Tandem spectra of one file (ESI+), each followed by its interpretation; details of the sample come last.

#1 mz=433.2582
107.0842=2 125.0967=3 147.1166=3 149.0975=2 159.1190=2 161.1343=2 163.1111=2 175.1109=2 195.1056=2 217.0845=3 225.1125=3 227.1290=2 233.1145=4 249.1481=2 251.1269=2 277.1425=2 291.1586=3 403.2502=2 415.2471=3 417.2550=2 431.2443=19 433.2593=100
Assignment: Ion formula probably C23H38NaO6+. A better scan would help confirm this. It comes off at 6.0 min.
Peak assignments: 433.2593 precursor; 415.2471 C23H36NaO5+; 403.2502 C22H36NaO5+; 233.1145 C12H18NaO3+; 227.1290 C12H19O4+; 217.0845 C11H14NaO3+; 175.1109 C10H16NaO+; 161.1343 C12H17+; 159.1190 C12H15+; 149.0975 C10H13O+; 147.1166 C11H15+

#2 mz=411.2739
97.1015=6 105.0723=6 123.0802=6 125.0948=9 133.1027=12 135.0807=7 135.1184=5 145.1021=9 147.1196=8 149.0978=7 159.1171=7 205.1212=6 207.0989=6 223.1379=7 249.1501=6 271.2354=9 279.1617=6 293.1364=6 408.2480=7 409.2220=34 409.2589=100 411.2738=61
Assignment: By mass alone: 149.0978 C10H13O+, 145.1021 C11H13+, 135.1184 C10H15+, 133.1027 C10H13+, 97.1015 C7H13+. No formula scored well. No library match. It comes off at 6.0 min.

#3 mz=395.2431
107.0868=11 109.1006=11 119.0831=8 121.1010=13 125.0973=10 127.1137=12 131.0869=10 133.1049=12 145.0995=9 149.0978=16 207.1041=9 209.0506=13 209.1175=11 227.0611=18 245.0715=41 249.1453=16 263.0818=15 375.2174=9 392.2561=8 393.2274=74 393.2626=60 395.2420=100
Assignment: By mass alone: 149.0978 C10H13O+, 131.0869 C10H11+, 127.1137 C8H15O+, 107.0868 C8H11+. No formula scored well. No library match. It comes off at 6.1 min.

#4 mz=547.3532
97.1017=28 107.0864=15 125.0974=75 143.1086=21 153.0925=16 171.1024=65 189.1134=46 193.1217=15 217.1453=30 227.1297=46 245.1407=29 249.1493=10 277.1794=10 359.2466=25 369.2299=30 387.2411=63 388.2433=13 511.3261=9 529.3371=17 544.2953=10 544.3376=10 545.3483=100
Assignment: Ion formula probably C28H51O10+. This ion alone may not settle the call. It comes off at 6.2 min.
Peak assignments: 529.3371 C28H49O9+; 511.3261 C28H47O8+; 387.2411 C20H35O7+; 369.2299 C20H33O6+; 359.2466 C19H35O6+; 277.1794 C17H25O3+; 249.1493 C15H21O3+; 245.1407 C12H21O5+; 227.1297 C12H19O4+; 217.1453 C11H21O4+; 193.1217 C12H17O2+; 189.1134 C9H17O4+; 171.1024 C9H15O3+; 153.0925 C9H13O2+; 143.1086 C8H15O2+; 107.0864 C8H11+; 97.1017 C7H13+

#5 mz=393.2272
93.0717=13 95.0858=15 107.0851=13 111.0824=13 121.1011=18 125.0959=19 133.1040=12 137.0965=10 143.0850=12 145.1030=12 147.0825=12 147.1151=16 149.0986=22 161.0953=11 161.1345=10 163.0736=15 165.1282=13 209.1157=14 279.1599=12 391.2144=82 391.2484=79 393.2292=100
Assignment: Ion formula probably C20H34NaO6+. The call may need more than this one scan. It comes off at 6.3 min.
Peak assignments: 393.2292 precursor; 209.1157 C10H18NaO3+; 165.1282 C11H17O+; 163.0736 C8H12NaO2+; 161.1345 C12H17+; 147.0825 C10H11O+; 145.1030 C11H13+; 137.0965 C9H13O+; 121.1011 C9H13+; 111.0824 C7H11O+; 107.0851 C8H11+; 95.0858 C7H11+; 93.0717 C7H9+

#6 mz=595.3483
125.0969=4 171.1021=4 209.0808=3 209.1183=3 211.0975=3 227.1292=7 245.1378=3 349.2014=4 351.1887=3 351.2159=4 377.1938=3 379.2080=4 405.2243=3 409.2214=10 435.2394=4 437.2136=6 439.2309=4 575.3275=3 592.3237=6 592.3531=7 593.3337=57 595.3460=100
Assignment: Ion formula probably C30H52NaO10+. A better scan would help confirm this. It comes off at 6.4 min.

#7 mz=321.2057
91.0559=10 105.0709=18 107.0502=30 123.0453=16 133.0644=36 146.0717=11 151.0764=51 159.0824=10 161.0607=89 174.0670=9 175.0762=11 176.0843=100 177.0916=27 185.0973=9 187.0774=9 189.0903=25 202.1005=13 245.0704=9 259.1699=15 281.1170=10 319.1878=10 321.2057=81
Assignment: By mass alone: 105.0709 C8H9+. Tentative formulas, best first: C19H29O4+, score 0.21. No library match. It comes off at 6.5 min.

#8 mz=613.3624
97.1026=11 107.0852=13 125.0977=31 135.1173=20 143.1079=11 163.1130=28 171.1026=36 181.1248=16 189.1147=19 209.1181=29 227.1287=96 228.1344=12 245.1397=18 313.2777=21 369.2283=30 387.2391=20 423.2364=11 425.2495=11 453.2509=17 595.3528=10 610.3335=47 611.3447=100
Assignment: By mass alone: 135.1173 C10H15+, 97.1026 C7H13+. Tentative formulas, best first: C33H49N4O7+, score 0.14. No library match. It comes off at 6.7 min.

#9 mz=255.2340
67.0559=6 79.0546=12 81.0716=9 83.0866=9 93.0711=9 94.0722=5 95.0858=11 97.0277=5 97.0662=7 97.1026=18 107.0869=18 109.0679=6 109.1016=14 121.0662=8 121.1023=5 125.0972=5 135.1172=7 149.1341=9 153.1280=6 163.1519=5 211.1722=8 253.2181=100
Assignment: Ion formula C16H31O2+; adduct and structure open. It comes off at 6.9 min.

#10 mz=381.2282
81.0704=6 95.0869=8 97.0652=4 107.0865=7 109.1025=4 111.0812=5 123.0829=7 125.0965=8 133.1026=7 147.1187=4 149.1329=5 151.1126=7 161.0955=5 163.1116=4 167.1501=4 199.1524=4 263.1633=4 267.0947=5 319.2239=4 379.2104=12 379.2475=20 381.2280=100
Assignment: By mass alone: 133.1026 C10H13+, 109.1025 C8H13+, 107.0865 C8H11+, 95.0869 C7H11+, 81.0704 C6H9+. No formula scored well. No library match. It comes off at 7.0 min.

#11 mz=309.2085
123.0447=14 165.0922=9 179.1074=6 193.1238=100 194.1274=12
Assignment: Ion C18H29O4+, likely [M+H]+ of C18H28O4; structure open. It comes off at 7.0 min.
Peak assignments: 193.1238 C12H17O2+; 179.1074 C11H15O2+; 165.0922 C10H13O2+; 123.0447 C7H7O2+

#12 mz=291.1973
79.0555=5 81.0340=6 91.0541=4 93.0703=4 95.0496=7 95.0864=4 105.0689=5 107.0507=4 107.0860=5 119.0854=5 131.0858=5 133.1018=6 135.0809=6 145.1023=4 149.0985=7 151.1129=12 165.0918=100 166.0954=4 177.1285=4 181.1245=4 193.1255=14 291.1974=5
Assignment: Ion formula probably C18H27O3+. It comes off at 7.0 min.
Peak assignments: 291.1974 precursor; 165.0918 C10H13O2+; 151.1129 C10H15O+; 145.1023 C11H13+; 135.0809 C9H11O+; 133.1018 C10H13+; 131.0858 C10H11+; 119.0854 C9H11+; 107.0860 C8H11+; 107.0507 C7H7O+; 105.0689 C8H9+; 95.0864 C7H11+; 95.0496 C6H7O+; 93.0703 C7H9+; 91.0541 C7H7+; 81.0340 C5H5O+; 79.0555 C6H7+

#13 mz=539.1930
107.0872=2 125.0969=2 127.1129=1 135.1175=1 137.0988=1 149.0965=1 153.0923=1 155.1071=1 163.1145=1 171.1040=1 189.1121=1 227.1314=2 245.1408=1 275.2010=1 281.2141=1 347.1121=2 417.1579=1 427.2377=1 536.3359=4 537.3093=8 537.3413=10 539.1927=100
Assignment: By mass alone: 135.1175 C10H15+, 107.0872 C8H11+. No formula scored well. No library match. It comes off at 7.0 min.

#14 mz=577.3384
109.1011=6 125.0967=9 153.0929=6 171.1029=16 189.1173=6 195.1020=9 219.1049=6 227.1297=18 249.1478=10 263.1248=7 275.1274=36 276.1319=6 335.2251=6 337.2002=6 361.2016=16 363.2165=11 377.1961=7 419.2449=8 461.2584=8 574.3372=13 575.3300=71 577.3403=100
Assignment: No formula scored well. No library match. It comes off at 7.0 min.

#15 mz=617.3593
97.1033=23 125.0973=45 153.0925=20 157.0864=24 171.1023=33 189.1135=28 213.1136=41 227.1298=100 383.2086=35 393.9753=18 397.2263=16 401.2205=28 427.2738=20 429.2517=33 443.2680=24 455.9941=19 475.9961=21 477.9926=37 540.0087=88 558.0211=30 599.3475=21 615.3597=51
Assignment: Ion formula probably C31H53O12+. It comes off at 7.1 min.
Peak assignments: 599.3475 C31H51O11+; 443.2680 C23H39O8+; 429.2517 C22H37O8+; 427.2738 C23H39O7+; 401.2205 C20H33O8+; 397.2263 C21H33O7+; 383.2086 C20H31O7+; 227.1298 C12H19O4+; 213.1136 C11H17O4+; 189.1135 C9H17O4+; 171.1023 C9H15O3+; 157.0864 C8H13O3+; 153.0925 C9H13O2+

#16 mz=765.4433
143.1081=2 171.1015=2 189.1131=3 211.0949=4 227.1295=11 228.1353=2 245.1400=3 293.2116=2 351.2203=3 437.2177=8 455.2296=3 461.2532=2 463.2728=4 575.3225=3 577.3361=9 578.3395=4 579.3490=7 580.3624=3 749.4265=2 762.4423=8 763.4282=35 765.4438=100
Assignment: No formula scored well. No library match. It comes off at 7.1 min.

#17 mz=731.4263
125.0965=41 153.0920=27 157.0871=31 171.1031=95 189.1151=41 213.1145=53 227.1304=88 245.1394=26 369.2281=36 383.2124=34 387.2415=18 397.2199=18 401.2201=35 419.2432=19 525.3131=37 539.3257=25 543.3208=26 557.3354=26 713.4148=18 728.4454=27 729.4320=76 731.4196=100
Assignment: Losses from the precursor: H2O to 713.4148. No formula scored well. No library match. It comes off at 7.1 min.

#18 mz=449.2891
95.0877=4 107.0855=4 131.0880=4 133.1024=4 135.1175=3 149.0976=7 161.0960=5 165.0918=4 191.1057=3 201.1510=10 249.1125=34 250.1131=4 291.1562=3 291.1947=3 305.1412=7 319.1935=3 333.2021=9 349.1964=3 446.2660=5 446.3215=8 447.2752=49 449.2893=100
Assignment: By mass alone: 135.1175 C10H15+, 133.1024 C10H13+. No formula scored well. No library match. It comes off at 7.1 min.

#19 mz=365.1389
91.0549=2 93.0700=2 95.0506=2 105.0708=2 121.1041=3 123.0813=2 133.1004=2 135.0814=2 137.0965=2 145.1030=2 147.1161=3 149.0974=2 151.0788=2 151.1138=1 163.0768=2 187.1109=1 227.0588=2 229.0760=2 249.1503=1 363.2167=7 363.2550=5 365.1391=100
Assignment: By mass alone: 151.1138 C10H15O+, 105.0708 C8H9+, 95.0506 C6H7O+, 91.0549 C7H7+. Possible markers: 91.0549 (benzyl or tropylium). No formula scored well. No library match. It comes off at 7.2 min.

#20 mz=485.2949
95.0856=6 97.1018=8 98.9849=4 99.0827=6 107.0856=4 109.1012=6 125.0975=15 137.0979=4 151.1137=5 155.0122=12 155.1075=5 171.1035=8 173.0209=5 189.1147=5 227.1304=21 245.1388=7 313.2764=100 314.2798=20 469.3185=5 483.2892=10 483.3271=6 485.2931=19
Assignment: A weak lead: LPG 16:0, C22H45O9P, [M+H]+. A better scan would help confirm this. It comes off at 7.2 min.
Peak assignments: 313.2764 C19H37O3+; 245.1388 C12H21O5+; 227.1304 C12H19O4+; 189.1147 C9H17O4+; 173.0209 C3H10O6P+; 171.1035 C9H15O3+; 155.1075 C9H15O2+; 151.1137 C10H15O+; 137.0979 C9H13O+; 109.1012 C8H13+; 107.0856 C8H11+; 98.9849 H4O4P+; 97.1018 C7H13+; 95.0856 C7H11+

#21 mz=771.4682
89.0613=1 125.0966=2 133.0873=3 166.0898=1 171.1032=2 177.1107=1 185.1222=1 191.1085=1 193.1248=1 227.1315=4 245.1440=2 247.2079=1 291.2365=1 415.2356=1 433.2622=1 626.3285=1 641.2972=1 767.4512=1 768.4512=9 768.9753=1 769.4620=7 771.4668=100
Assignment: By mass alone: 89.0613 C4H9O2+. Possible markers: 89.0613 (polyethylene glycol unit). No formula scored well. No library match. It comes off at 7.5 min.

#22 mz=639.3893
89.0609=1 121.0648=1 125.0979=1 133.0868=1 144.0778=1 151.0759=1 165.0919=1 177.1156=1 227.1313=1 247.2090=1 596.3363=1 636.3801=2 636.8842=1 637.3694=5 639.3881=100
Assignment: By mass alone: 89.0609 C4H9O2+. Possible markers: 89.0609 (polyethylene glycol unit). No formula scored well. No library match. It comes off at 7.5 min.

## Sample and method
Sample origin: Homo sapiens
Mass spectrometer: maXis
Preparation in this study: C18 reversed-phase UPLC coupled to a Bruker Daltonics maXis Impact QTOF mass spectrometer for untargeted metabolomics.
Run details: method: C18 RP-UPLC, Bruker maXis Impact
Study: ONR Fecal match - ONR Plasma match
Repository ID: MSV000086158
